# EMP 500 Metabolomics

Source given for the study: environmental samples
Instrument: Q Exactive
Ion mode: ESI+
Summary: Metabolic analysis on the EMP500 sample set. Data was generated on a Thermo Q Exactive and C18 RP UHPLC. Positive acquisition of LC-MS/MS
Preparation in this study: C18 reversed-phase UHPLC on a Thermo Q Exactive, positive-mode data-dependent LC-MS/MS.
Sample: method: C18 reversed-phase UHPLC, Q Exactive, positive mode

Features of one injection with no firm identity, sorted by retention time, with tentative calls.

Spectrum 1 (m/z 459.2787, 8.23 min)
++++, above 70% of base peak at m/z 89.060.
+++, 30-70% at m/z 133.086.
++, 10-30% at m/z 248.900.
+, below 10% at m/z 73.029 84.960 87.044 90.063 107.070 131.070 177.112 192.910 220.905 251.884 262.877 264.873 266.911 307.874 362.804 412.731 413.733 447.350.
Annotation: [M+H]+ of C20H42O11; probably decaethylene glycol, OCCOCCOCCOCCOCCOCCOCCOCCOCCOCCO or a near isomer. Class: Organooxygen compounds.
Ranked candidates for C20H42O11 [M+H]+: decaethylene glycol, OCCOCCOCCOCCOCCOCCOCCOCCOCCOCCO 0.45; other 0.55
Assigned peaks: 73.029 C3H5O2+; 87.044 C4H7O2+; 89.060 C4H9O2+; 133.086 C6H13O3+; 177.112 C8H17O4+

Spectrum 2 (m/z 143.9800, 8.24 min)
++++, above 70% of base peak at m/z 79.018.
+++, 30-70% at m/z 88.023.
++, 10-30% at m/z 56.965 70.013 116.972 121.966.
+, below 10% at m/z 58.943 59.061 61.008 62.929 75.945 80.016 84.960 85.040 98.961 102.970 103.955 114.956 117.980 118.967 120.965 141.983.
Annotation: Likely inorganic or metal-containing ion. This scan alone may not settle the call.

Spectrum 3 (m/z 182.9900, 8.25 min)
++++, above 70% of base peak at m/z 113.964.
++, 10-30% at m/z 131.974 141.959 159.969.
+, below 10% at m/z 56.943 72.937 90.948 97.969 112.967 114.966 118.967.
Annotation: Likely inorganic or metal-containing ion.
